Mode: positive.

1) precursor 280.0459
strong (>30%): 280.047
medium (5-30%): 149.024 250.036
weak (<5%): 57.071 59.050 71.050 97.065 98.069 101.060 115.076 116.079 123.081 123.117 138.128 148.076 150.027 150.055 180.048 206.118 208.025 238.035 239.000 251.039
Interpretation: Precursor loses CH2O to 250.036, C2H2O to 238.035. Fragments with one fitting formula: 149.024 C8H5O3+, 71.050 C4H7O+, 57.071 C4H9+. Possible markers: 149.024 (phthalate). Formula candidates: C12H10NO7+ (score 0.40, explains 56%). RT = 508 s

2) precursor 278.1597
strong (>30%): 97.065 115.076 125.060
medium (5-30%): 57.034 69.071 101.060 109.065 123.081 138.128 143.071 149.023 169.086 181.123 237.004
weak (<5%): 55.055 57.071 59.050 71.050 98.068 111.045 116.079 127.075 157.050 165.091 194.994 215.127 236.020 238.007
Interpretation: C12H24NO6+; most likely C12H20O6 as [M+NH4]+. No structure assigned. RT = 508 s.
Peak formulas, by exact mass: m/z 181.123 C11H17O2+ (CH7NO4 lost); m/z 169.086 C9H13O3+; m/z 165.091 C10H13O2+; m/z 149.023 C8H5O3+; m/z 143.071 C7H11O3+; m/z 125.060 C7H9O2+; m/z 123.081 C8H11O+; m/z 115.076 C6H11O2+; m/z 109.065 C7H9O+; m/z 101.060 C5H9O2+; m/z 97.065 C6H9O+; m/z 71.050 C4H7O+; m/z 69.071 C5H9+; m/z 57.071 C4H9+; m/z 57.034 C3H5O+

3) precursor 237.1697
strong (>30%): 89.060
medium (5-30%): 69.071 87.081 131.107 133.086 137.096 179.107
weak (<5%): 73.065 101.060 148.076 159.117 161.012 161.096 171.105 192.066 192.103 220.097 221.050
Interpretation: Tentatively 2-[2-[2-(2-propoxyethoxy)ethoxy]ethoxy]ethanol, CCCOCCOCCOCCOCCO (C11H24O5, [M+H]+). RT = 508 s.
Peak formulas, by exact mass: m/z 137.096 C9H13O+; m/z 133.086 C6H13O3+; m/z 131.107 C7H15O2+; m/z 89.060 C4H9O2+; m/z 87.081 C5H11O+; m/z 69.071 C5H9+
Structure candidates for C11H24O5 [M+H]+, most likely first: 2-[2-[2-(2-propoxyethoxy)ethoxy]ethoxy]ethanol, CCCOCCOCCOCCOCCO, p=0.68; something else, p=0.32

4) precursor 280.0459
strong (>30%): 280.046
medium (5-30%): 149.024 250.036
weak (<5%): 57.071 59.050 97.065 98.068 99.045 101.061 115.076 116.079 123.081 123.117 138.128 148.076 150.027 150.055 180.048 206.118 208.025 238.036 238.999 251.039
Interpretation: Ion formula probably C13H14NO2S2+. The call may need more than this one scan. RT = 508 s

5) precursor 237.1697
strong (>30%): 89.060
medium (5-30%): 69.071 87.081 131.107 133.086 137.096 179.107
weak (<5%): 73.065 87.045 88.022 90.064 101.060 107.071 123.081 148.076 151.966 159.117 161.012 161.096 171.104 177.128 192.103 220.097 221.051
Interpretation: Tentatively 2-[2-[2-(2-propoxyethoxy)ethoxy]ethoxy]ethanol, CCCOCCOCCOCCOCCO (C11H24O5, [M+H]+). Likely class: Organooxygen compounds. RT = 509 s.
Peak formulas, by exact mass: m/z 137.096 C9H13O+; m/z 133.086 C6H13O3+; m/z 131.107 C7H15O2+; m/z 89.060 C4H9O2+; m/z 87.081 C5H11O+; m/z 69.071 C5H9+
Structure candidates for C11H24O5 [M+H]+, most likely first: 2-[2-[2-(2-propoxyethoxy)ethoxy]ethoxy]ethanol, CCCOCCOCCOCCOCCO, p=0.68; something else, p=0.32

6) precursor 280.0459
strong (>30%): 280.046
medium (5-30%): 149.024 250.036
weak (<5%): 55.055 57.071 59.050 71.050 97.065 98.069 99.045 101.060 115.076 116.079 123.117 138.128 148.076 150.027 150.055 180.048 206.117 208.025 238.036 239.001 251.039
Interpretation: Ion formula probably C13H14NO2S2+. The call may need more than this one scan. RT = 509 s

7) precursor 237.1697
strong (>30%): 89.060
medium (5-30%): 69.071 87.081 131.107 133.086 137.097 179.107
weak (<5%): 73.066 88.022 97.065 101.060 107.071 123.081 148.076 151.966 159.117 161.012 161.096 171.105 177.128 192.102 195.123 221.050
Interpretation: Tentatively 2-[2-[2-(2-propoxyethoxy)ethoxy]ethoxy]ethanol, CCCOCCOCCOCCOCCO (C11H24O5, [M+H]+). Likely class: Organooxygen compounds. RT = 509 s.
Peak formulas, by exact mass: m/z 137.097 C9H13O+; m/z 133.086 C6H13O3+; m/z 131.107 C7H15O2+; m/z 89.060 C4H9O2+; m/z 87.081 C5H11O+; m/z 69.071 C5H9+
Structure candidates for C11H24O5 [M+H]+, most likely first: 2-[2-[2-(2-propoxyethoxy)ethoxy]ethoxy]ethanol, CCCOCCOCCOCCOCCO, p=0.68; something else, p=0.32

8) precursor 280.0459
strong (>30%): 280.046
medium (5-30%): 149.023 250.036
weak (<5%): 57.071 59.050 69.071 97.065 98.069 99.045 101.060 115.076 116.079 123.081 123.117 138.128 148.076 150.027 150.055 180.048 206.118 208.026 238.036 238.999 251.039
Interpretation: Precursor loses CH2O to 250.036, C2H2O to 238.036. Fragments with one fitting formula: 150.055 C8H8NO2+, 149.023 C8H5O3+, 99.045 C5H7O2+, 69.071 C5H9+, 59.050 C3H7O+. Possible markers: 149.023 (phthalate). Formula candidates: C12H10NO7+ (score 0.29, explains 50%). RT = 510 s

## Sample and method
Source given for the study: environmental samples
Method: hydroxyl derivatization
Study: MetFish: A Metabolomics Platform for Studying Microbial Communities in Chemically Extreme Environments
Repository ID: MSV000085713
